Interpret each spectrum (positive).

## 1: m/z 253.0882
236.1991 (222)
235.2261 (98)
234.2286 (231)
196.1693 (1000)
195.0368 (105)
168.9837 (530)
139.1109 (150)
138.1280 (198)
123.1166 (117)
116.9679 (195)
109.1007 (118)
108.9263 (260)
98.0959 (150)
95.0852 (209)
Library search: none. Formula: undetermined. Fragments with one fitting formula: 123.1166 C9H15+, 109.1007 C8H13+, 95.0852 C7H11+. Elutes at 1326 s.

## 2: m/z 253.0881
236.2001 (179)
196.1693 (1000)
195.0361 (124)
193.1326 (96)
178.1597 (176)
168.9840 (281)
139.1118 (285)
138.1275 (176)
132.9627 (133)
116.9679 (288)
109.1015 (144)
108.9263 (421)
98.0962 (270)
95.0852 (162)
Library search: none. Formula: undetermined. Fragments with one fitting formula: 139.1118 C9H15O+, 109.1015 C8H13+, 95.0852 C7H11+. Elutes at 1564 s.

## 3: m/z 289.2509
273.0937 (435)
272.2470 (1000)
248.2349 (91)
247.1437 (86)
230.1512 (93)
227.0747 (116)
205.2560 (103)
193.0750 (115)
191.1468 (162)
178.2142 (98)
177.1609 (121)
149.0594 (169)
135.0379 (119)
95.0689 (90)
Ion formula C20H33O+; adduct and structure open. This scan alone may not settle the call. Some main peaks are unassigned, so the spectrum may be mixed. Elutes at 1440 s.

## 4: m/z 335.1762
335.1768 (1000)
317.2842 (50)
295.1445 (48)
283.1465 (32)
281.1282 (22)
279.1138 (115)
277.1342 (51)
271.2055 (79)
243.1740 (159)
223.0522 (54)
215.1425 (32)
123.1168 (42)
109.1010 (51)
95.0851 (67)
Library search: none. Ranked ion formulas (unconfirmed): C20H28ClO2+ 0.12. Neutral losses: C4H8 to 279.1138. Fragments with one fitting formula: 123.1168 C9H15+, 109.1010 C8H13+, 95.0851 C7H11+. Elutes at 1247 s.

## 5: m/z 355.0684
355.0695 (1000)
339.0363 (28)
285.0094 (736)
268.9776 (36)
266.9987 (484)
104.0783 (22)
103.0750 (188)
Reads as siloxane background ion. Estimated probability 0.95. Elutes at 1239 s.

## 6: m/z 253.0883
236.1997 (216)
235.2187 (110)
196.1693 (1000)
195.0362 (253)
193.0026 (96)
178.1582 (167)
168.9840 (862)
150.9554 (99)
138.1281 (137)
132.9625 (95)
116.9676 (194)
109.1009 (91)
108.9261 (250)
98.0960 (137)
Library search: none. Formula: undetermined. Fragments with one fitting formula: 109.1009 C8H13+. Elutes at 1457 s.

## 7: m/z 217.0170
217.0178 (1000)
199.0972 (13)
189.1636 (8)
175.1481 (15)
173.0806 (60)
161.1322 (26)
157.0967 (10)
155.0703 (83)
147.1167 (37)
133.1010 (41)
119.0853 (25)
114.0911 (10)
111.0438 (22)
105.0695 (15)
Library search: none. Formula: undetermined. Fragments with one fitting formula: 111.0438 C6H7O2+. Elutes at 1286 s.

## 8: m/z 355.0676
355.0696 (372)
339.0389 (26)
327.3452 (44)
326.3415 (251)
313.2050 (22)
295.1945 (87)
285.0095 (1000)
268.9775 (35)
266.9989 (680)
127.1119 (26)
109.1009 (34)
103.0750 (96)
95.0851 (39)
Reads as siloxane background ion. Estimated probability 0.95. Elutes at 1509 s.

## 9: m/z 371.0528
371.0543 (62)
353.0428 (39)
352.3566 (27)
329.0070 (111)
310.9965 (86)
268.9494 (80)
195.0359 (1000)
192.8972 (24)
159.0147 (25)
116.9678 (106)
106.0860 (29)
Reads as metal adduct ion. Estimated probability 0.78. Elutes at 1448 s.

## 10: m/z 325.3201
325.3238 (1000) C20H41N2O+ precursor
282.3138 (332)
265.9882 (620)
223.9785 (400)
171.1171 (453)
123.1167 (858) C9H15+
123.0806 (395) C8H11O+
111.1165 (326) C8H15+
109.1010 (767) C8H13+
105.0695 (739) C8H9+
105.0331 (592)
97.1009 (331) C7H13+
95.0853 (533) C7H11+
91.0538 (472) C7H7+
Ion formula probably C20H41N2O+. This scan alone may not settle the call. Estimated probability 0.83. Elutes at 1287 s.

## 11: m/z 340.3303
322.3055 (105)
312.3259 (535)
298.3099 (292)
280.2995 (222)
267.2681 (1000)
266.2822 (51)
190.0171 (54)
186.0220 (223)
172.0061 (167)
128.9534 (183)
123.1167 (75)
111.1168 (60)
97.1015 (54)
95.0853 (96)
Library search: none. Ranked ion formulas (unconfirmed): C20H42N3O+ 0.48. Fragments with one fitting formula: 123.1167 C9H15+, 111.1168 C8H15+, 97.1015 C7H13+, 95.0853 C7H11+. Elutes at 1470 s.

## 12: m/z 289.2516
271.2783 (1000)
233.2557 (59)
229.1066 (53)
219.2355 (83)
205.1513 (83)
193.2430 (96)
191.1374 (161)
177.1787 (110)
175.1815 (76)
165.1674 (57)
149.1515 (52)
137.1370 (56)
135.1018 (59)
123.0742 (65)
Ion formula C20H33O+; adduct and structure open. This scan alone may not settle the call. Some main peaks are unassigned, so the spectrum may be mixed. Elutes at 1457 s.

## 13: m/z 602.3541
584.5186 (31)
384.2272 (1000) C22H30N3O3+
321.2262 (41)
320.2795 (39)
241.1150 (57) C9H18N2NaO4+
219.1239 (49)
165.9700 (350)
Likely Cn1c(=O)n(Cc2cc(C(C)(C)C)c(O)c(C(C)(C)C)c2)c(=O)n(Cc2cc(C(C)(C)C)c(O)c(C(C)(C)C)c2)c1=O (C34H49N3O5, [M+Na]+). Likely class: Benzene and substituted derivatives. This scan alone may not settle the call. Estimated probability 0.73. Elutes at 1546 s.
Candidates for C34H49N3O5 [M+Na]+, with the chance of each: Cn1c(=O)n(Cc2cc(C(C)(C)C)c(O)c(C(C)(C)C)c2)c(=O)n(Cc2cc(C(C)(C)C)c(O)c(C(C)(C)C)c2)c1=O (0.73) | none of these (0.27)

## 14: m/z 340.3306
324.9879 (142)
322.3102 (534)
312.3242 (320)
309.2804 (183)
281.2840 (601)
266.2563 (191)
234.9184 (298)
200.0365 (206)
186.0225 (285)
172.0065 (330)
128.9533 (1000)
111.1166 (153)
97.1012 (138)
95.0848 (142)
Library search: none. Formula: undetermined. Fragments with one fitting formula: 111.1166 C8H15+, 97.1012 C7H13+, 95.0848 C7H11+. Elutes at 1538 s.

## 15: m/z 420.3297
403.3352 (1000)
402.0994 (40)
266.2841 (515) C18H36N+
171.1160 (664) C13H15+
Ion formula probably C22H46NO6+. Estimated probability 0.51. Elutes at 1306 s.
Candidates for C22H42O6 [M+NH4]+, with the chance of each: Span 40, CCCCCCCCCCCCCCCC(=O)OCC(O)C1OCC(O)C1O (0.27) | none of these (0.73)

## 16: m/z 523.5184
408.3684 (49)
268.2634 (946) C17H34NO+
266.7342 (35)
256.2632 (1000) C16H34NO+
249.9657 (40)
184.0715 (58)
162.1006 (52)
131.8219 (42)
117.0945 (47)
108.9821 (39)
92.0655 (33)
Likely formula C33H66N2O2 ([M+H]+, ion C33H67N2O2+). Likely class: Fatty Acyls. Estimated probability 0.83. Elutes at 1430 s.
Candidates for C33H66N2O2 [M+H]+, with the chance of each: N-[(hexadecanoylamino)methyl]hexadecanamide, CCCCCCCCCCCCCCCC(=O)NCNC(=O)CCCCCCCCCCCCCCC (0.48) | none of these (0.52)

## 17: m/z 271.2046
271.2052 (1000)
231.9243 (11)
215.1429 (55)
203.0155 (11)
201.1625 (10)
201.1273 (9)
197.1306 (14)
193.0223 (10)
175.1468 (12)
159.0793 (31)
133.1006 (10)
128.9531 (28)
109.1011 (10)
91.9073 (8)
Ion formula probably C19H27O+. Elutes at 1263 s.

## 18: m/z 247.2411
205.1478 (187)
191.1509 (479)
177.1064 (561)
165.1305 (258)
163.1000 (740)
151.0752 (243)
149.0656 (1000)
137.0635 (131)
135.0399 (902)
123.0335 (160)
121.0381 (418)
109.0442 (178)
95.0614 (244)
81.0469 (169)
Ion formula C18H31+; adduct and structure open. This scan alone may not settle the call. Some main peaks are unassigned, so the spectrum may be mixed. Elutes at 1462 s.

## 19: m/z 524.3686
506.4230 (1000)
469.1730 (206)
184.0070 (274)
Ion formula probably C26H55NO7P+. This scan alone may not settle the call. Some main peaks are unassigned, so the spectrum may be mixed. Elutes at 1404 s.

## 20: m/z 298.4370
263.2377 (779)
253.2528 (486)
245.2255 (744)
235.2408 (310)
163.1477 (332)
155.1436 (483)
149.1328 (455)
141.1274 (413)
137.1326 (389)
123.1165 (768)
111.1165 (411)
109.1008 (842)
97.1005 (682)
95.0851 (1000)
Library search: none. Formula: undetermined. Fragments with one fitting formula: 97.1005 C7H13+, 95.0851 C7H11+. Elutes at 1502 s.

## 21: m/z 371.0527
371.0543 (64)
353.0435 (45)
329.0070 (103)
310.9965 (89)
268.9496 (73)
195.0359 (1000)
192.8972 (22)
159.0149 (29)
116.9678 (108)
Reads as metal adduct ion. Estimated probability 0.78. Elutes at 1571 s.

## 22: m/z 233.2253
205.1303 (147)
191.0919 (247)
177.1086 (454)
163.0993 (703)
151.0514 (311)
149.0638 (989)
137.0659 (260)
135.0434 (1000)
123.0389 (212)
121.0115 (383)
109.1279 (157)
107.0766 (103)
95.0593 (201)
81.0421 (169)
Ion formula C17H29+; adduct and structure open. This scan alone may not settle the call. Some main peaks are unassigned, so the spectrum may be mixed. Elutes at 1336 s.

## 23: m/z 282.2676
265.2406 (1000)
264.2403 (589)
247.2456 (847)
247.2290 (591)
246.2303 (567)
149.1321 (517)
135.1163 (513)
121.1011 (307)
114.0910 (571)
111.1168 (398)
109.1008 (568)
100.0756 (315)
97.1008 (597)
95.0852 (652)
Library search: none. Formula: undetermined. Elutes at 1317 s.

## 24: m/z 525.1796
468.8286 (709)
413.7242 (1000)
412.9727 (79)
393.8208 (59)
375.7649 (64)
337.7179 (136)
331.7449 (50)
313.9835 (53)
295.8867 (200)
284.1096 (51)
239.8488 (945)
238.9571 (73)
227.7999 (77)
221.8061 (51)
Ion formula probably C25H35O8P2+. This scan alone may not settle the call. Elutes at 1392 s.

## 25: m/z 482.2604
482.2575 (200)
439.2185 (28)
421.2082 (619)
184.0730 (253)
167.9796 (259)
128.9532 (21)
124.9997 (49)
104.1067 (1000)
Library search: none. Ranked ion formulas (unconfirmed): C25H37N3NaO5+ 0.12. Fragments with one fitting formula: 104.1067 C5H14NO+. Elutes at 1319 s.

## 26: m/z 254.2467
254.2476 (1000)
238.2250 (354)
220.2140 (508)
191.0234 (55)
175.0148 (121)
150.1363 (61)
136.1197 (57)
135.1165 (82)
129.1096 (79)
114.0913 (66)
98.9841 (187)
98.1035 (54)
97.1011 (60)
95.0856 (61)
Ion formula C16H32NO+; adduct and structure open. This scan alone may not settle the call. Some main peaks are unassigned, so the spectrum may be mixed. Elutes at 1269 s.

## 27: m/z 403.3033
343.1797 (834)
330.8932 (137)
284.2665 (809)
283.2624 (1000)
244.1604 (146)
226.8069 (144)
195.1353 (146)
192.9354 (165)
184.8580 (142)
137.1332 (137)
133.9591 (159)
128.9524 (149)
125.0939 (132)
Ion formula probably C22H43O6+. This scan alone may not settle the call. Elutes at 1320 s.

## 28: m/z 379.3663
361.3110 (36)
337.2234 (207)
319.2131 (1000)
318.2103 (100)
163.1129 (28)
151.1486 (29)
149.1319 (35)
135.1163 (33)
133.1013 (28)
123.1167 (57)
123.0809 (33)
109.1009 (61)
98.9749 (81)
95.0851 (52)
Ion formula probably C24H47N2O+. This scan alone may not settle the call. Some main peaks are unassigned, so the spectrum may be mixed. Elutes at 1295 s.

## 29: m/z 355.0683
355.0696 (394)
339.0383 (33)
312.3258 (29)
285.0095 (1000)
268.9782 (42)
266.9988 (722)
Reads as siloxane background ion. Estimated probability 0.95. Elutes at 1310 s.

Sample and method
Source: Homo sapiens
Acquired on: LTQ Orbitrap Velos
Sample metadata: method: lipidomics, positive mode; time: 3 hours; material: Calu-3 2B4 cells; treatment: MERS-CoV delta4b mutant infection
Title: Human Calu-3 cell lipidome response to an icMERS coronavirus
